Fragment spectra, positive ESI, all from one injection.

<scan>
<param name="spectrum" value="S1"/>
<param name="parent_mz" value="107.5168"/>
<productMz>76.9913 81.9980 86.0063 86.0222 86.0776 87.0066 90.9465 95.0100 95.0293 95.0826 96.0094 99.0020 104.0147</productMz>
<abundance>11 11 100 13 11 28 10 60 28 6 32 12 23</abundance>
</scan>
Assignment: No confident formula. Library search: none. Elutes at 14.8 min.

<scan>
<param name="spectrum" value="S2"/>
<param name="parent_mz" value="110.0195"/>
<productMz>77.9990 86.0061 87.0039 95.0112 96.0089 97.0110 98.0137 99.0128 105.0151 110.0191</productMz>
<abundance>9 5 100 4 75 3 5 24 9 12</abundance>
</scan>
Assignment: Reads as magnesium adduct ion (MgC2H7O2Na+). Confidence 0.81. Elutes at 14.8 min.

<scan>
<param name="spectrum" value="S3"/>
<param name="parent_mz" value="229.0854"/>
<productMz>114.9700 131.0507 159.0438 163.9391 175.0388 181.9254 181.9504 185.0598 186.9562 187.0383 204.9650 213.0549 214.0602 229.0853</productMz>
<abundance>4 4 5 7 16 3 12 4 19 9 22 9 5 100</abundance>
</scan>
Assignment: C14H13O3+; most likely C14H12O3 as [M+H]+. No structure assigned. Elutes at 14.8 min.

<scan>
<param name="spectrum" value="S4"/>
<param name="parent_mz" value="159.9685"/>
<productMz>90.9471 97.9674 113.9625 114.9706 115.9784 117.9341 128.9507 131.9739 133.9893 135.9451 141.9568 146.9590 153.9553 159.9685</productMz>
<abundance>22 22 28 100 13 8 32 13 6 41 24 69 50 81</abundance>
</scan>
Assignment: Reads as inorganic or metal-containing ion. Confidence 0.80. Elutes at 14.9 min.

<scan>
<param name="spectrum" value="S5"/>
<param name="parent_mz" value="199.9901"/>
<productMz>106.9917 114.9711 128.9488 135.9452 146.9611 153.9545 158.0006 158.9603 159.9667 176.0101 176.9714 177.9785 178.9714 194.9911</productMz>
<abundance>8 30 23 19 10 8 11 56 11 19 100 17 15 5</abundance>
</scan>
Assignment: Reads as inorganic or metal-containing ion. Confidence 0.80. Elutes at 14.9 min.

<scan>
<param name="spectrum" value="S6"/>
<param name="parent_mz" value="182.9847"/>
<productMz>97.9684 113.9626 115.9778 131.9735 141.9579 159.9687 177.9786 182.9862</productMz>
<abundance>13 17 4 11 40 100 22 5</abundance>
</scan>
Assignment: Reads as inorganic or metal-containing ion. Confidence 0.80. Elutes at 14.9 min.

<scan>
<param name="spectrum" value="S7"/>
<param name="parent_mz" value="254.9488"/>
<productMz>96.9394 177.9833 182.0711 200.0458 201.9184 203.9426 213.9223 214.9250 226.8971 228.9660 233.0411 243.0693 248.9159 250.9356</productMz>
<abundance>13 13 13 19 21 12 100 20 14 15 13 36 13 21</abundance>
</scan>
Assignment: Ion formula probably C7H6Cl3N2O2+. Much of the strong signal is not assigned to this ion. Elutes at 14.9 min.

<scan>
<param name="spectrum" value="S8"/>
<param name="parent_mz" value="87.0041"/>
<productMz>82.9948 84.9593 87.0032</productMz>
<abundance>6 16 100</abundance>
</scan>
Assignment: Reads as inorganic or metal-containing ion. This scan alone may not settle the call. Confidence 0.78. Elutes at 15.0 min.

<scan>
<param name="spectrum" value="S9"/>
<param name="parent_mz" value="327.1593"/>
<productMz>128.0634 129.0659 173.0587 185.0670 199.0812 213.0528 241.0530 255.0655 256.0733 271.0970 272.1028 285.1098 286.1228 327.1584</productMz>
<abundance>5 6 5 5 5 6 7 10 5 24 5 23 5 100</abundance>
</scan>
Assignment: Ion formula probably C20H23O4+. Elutes at 15.0 min.

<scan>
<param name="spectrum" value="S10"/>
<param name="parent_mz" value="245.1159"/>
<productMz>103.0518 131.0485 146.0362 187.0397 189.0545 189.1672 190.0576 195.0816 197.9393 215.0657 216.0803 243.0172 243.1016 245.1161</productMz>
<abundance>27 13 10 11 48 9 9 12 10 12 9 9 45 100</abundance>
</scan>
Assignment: Tentatively Osthole, COc1ccc2ccc(=O)oc2c1CC=C(C)C or a related isomer (C15H16O3, [M+H]+). Elutes at 15.0 min.

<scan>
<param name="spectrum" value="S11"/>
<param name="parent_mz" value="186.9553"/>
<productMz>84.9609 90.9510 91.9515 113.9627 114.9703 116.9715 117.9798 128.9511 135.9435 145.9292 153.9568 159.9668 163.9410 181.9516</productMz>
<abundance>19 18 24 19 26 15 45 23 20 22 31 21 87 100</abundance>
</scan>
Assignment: Reads as inorganic or metal-containing ion. Confidence 0.80. Elutes at 15.0 min.

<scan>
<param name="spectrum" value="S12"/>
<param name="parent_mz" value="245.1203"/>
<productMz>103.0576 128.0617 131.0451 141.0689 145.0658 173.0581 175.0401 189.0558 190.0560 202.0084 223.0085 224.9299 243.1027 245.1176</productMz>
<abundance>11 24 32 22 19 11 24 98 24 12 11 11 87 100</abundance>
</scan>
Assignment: No confident formula. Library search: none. Elutes at 15.0 min.

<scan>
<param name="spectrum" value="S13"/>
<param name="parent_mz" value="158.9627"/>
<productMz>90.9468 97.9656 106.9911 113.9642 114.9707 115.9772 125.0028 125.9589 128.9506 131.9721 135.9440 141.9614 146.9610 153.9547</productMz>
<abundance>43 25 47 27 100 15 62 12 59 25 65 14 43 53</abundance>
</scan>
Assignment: Reads as inorganic or metal-containing ion. Confidence 0.80. Elutes at 15.0 min.

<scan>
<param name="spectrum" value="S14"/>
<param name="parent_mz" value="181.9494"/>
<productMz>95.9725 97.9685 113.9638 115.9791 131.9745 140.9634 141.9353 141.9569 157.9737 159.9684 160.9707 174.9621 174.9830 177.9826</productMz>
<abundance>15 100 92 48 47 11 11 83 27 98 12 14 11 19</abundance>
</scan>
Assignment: Reads as inorganic or metal-containing ion. Confidence 0.80. Elutes at 15.0 min.

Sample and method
Sample origin: Citrus sinensis
Acquired on: maXis 4G
Study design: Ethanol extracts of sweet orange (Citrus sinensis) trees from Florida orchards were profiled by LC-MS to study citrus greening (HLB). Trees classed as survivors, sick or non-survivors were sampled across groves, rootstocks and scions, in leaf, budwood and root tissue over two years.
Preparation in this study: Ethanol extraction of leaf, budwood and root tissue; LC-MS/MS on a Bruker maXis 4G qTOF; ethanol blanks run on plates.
Sample metadata: genotype: rootstock Swingle; strain: Valencia scion; extract: ethanol; health: Sick; setting: orchard grove; material: Roots; disease rating: 5
Study: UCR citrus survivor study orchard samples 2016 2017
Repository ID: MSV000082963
